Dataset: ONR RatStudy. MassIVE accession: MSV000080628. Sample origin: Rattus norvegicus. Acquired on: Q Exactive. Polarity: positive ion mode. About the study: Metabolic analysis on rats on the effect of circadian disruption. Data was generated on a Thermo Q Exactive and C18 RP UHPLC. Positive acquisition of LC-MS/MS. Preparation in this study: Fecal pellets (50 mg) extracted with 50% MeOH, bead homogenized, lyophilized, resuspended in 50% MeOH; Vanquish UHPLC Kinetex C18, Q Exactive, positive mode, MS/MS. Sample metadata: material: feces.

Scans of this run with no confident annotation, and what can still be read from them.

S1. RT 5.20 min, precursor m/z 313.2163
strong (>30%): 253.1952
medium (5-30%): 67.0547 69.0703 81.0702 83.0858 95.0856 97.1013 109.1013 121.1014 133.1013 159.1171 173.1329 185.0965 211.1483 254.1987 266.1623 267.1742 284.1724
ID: Neutral losses: C2H4O2 to 253.1952. Low-mass fragments fit 173.1329 C13H17+, 159.1171 C12H15+, 133.1013 C10H13+, 121.1014 C9H13+, 109.1013 C8H13+, 97.1013 C7H13+, 95.0856 C7H11+, 83.0858 C6H11+, 81.0702 C6H9+, 69.0703 C5H9+, 67.0547 C5H7+. Candidate ion formulas, none certain: C21H29O2+ (score 0.49, explains 85%). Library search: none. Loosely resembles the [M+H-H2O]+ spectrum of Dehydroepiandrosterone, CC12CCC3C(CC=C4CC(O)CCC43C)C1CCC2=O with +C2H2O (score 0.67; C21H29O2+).

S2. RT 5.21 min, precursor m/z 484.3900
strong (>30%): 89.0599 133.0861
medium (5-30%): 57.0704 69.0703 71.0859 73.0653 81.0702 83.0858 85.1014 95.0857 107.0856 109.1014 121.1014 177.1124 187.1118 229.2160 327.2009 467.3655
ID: Low-mass fragments fit 121.1014 C9H13+, 109.1014 C8H13+, 107.0856 C8H11+, 95.0857 C7H11+, 89.0599 C4H9O2+, 85.1014 C6H13+, 83.0858 C6H11+, 81.0702 C6H9+, 71.0859 C5H11+, 69.0703 C5H9+, 57.0704 C4H9+. Possible markers: 89.0599 (polyethylene glycol unit). No formula scored well. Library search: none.

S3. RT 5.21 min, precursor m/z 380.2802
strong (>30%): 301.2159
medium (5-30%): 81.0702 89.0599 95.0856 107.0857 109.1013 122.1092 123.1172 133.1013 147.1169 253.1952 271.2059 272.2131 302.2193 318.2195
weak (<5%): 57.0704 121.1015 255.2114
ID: Ion C22H38NO4+, likely [M+NH4]+ of C22H34O4; structure open. Class: Prenol lipids. Estimated probability 0.82.
Peak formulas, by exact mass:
  57.0704: C4H9+
  81.0702: C6H9+
  95.0856: C7H11+
  107.0857: C8H11+
  109.1013: C8H13+
  121.1015: C9H13+
  123.1172: C9H15+
  133.1013: C10H13+
  147.1169: C11H15+
  253.1952: C19H25+
  255.2114: C19H27+
  271.2059: C19H27O+
  272.2131: C19H28O+•
  301.2159: C20H29O2+

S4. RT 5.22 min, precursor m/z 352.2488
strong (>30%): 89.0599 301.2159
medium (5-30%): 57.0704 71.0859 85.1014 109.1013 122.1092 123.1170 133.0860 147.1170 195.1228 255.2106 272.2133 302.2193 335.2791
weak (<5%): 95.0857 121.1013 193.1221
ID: Tentative composition C20H34NO4+.

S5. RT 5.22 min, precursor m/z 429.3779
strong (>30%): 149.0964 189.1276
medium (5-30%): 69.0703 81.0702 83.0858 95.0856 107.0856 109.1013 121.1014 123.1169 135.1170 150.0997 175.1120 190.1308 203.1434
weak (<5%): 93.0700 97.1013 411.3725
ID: Low-mass fragments fit 135.1170 C10H15+, 123.1169 C9H15+, 121.1014 C9H13+, 109.1013 C8H13+, 107.0856 C8H11+, 95.0856 C7H11+, 83.0858 C6H11+, 81.0702 C6H9+, 69.0703 C5H9+. No formula scored well. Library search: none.

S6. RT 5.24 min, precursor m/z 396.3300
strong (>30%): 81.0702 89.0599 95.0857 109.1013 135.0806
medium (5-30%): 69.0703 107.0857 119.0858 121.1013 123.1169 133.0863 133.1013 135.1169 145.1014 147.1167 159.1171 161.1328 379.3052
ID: Ion C20H46NO6+, likely [M+NH4]+ of C20H42O6; structure open. A better scan would help confirm this. Estimated probability 0.71.
Possible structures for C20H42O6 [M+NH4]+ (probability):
  2-[2-[2-[2-(2-decoxyethoxy)ethoxy]ethoxy]ethoxy]ethanol, CCCCCCCCCCOCCOCCOCCOCCOCCO: 0.11
  CCCCCCC(C)CCOCCOCCOCCOCCOCCO: 0.03
  something else: 0.86
Peak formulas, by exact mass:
  69.0703: C5H9+
  81.0702: C6H9+
  89.0599: C4H9O2+
  95.0857: C7H11+
  107.0857: C8H11+
  109.1013: C8H13+
  119.0858: C9H11+
  121.1013: C9H13+
  123.1169: C9H15+
  133.0863: C6H13O3+
  133.1013: C10H13+
  135.0806: C9H11O+
  135.1169: C10H15+
  145.1014: C11H13+
  147.1167: C11H15+
  159.1171: C12H15+
  161.1328: C12H17+
  379.3052: C20H43O6+

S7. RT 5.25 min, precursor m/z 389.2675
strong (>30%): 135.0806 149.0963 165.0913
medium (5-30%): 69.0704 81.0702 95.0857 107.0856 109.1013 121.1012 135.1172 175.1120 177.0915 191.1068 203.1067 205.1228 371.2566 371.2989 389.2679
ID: Tentative composition C24H37O4+. A better scan would help confirm this. Estimated probability 0.88.
Peak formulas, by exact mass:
  69.0704: C5H9+
  81.0702: C6H9+
  95.0857: C7H11+
  107.0856: C8H11+
  109.1013: C8H13+
  121.1012: C9H13+
  135.0806: C9H11O+
  135.1172: C10H15+
  149.0963: C10H13O+
  165.0913: C10H13O2+
  175.1120: C12H15O+
  177.0915: C11H13O2+
  191.1068: C12H15O2+
  203.1067: C13H15O2+
  205.1228: C13H17O2+
  371.2566: C24H35O3+
  389.2679: C24H37O4+ precursor

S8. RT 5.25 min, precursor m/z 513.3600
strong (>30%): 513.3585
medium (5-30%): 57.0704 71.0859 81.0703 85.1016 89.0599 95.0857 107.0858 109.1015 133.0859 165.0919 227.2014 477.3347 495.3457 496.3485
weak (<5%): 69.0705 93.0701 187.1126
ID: Tentative composition C32H49O5+. A better scan would help confirm this. Estimated probability 0.67.
Peak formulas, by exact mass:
  57.0704: C4H9+
  69.0705: C5H9+
  71.0859: C5H11+
  81.0703: C6H9+
  85.1016: C6H13+
  93.0701: C7H9+
  95.0857: C7H11+
  107.0858: C8H11+
  109.1015: C8H13+
  165.0919: C10H13O2+
  187.1126: C13H15O+
  227.2014: C14H27O2+
  477.3347: C32H45O3+
  495.3457: C32H47O4+
  513.3585: C32H49O5+ precursor

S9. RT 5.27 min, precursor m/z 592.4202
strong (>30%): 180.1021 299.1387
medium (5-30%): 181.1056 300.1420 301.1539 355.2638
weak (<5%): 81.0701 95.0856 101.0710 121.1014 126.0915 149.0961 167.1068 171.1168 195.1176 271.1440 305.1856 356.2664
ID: Composition C34H58NO7+; not identified further. A better scan would help confirm this. Estimated probability 0.92.
Peak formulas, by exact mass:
  167.1068: C10H15O2+
  180.1021: C10H14NO2+
  299.1387: C14H21NO6+•
  301.1539: C14H23NO6+•
  355.2638: C24H35O2+

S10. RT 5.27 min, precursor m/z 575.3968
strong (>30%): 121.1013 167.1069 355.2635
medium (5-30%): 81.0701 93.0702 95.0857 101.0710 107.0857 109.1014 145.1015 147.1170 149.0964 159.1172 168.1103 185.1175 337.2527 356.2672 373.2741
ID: Low-mass fragments fit 159.1172 C12H15+, 147.1170 C11H15+, 145.1015 C11H13+, 121.1013 C9H13+, 109.1014 C8H13+, 107.0857 C8H11+, 101.0710 C4H9N2O+, 95.0857 C7H11+, 93.0702 C7H9+, 81.0701 C6H9+. No formula scored well. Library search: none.

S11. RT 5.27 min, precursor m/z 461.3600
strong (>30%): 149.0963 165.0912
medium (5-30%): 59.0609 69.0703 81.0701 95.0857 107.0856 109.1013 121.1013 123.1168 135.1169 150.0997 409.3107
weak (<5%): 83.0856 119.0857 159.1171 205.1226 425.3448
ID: Ion C29H49O4+, likely [M+H]+ of C29H48O4; structure open. Class: Prenol lipids. Estimated probability 0.87.
Possible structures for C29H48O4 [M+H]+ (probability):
  13'-carboxy-alpha-tocopherol, Cc1c(C)c2c(c(C)c1O)CCC(C)(CCCC(C)CCCC(C)CCCC(C)C(=O)O)O2: 0.25
  CC(=CCCC(C)(O)CCc1c(C)c(O)c(C)c(C)c1O)CCC=C(C)CCCC(C)(C)O: 0.04
  something else: 0.71
Peak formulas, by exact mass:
  69.0703: C5H9+
  81.0701: C6H9+
  83.0856: C6H11+
  95.0857: C7H11+
  107.0856: C8H11+
  109.1013: C8H13+
  119.0857: C9H11+
  121.1013: C9H13+
  123.1168: C9H15+
  135.1169: C10H15+
  149.0963: C10H13O+
  159.1171: C12H15+
  165.0912: C10H13O2+
  205.1226: C13H17O2+
  409.3107: C28H41O2+
  425.3448: C29H45O2+

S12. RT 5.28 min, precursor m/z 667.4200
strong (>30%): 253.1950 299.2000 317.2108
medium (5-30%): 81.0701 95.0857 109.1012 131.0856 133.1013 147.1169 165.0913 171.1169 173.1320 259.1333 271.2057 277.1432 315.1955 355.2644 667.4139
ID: Low-mass fragments fit 171.1169 C13H15+, 147.1169 C11H15+, 133.1013 C10H13+, 131.0856 C10H11+, 109.1012 C8H13+, 95.0857 C7H11+, 81.0701 C6H9+. Candidate ion formulas, none certain: C40H59O8+ (score 0.18, explains 96%). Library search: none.

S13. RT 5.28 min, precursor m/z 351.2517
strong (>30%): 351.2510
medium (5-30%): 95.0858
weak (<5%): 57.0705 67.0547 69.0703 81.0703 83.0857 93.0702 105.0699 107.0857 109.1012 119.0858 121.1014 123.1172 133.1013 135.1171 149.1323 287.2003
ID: Tentatively the lipid MG 18:3;O (C21H36O5, [M+H-H2O]+). Estimated probability 0.61.
Peak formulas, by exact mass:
  57.0705: C4H9+
  67.0547: C5H7+
  69.0703: C5H9+
  81.0703: C6H9+
  83.0857: C6H11+
  93.0702: C7H9+
  95.0858: C7H11+
  105.0699: C8H9+
  107.0857: C8H11+
  109.1012: C8H13+
  119.0858: C9H11+
  121.1014: C9H13+
  123.1172: C9H15+
  133.1013: C10H13+
  135.1171: C10H15+
  149.1323: C11H17+
  287.2003: C19H27O2+
  351.2510: C21H35O4+ precursor

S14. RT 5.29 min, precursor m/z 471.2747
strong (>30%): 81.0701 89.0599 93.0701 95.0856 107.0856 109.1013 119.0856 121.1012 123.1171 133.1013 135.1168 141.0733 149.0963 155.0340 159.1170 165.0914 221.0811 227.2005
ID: Tentative composition C28H39O6+. Estimated probability 0.57.
Peak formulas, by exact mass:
  81.0701: C6H9+
  93.0701: C7H9+
  95.0856: C7H11+
  107.0856: C8H11+
  109.1013: C8H13+
  119.0856: C9H11+
  121.1012: C9H13+
  123.1171: C9H15+
  133.1013: C10H13+
  135.1168: C10H15+
  149.0963: C10H13O+
  155.0340: C7H7O4+
  159.1170: C12H15+
  165.0914: C10H13O2+
  221.0811: C12H13O4+
  227.2005: C14H27O2+

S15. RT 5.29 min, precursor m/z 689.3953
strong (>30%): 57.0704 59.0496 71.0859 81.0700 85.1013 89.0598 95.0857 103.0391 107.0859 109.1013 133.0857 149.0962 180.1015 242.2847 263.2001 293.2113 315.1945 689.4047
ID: Low-mass fragments fit 109.1013 C8H13+, 107.0859 C8H11+, 103.0391 C4H7O3+, 95.0857 C7H11+, 89.0598 C4H9O2+, 85.1013 C6H13+, 81.0700 C6H9+, 71.0859 C5H11+, 59.0496 C3H7O+, 57.0704 C4H9+. Possible markers: 89.0598 (polyethylene glycol unit). No formula scored well. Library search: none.
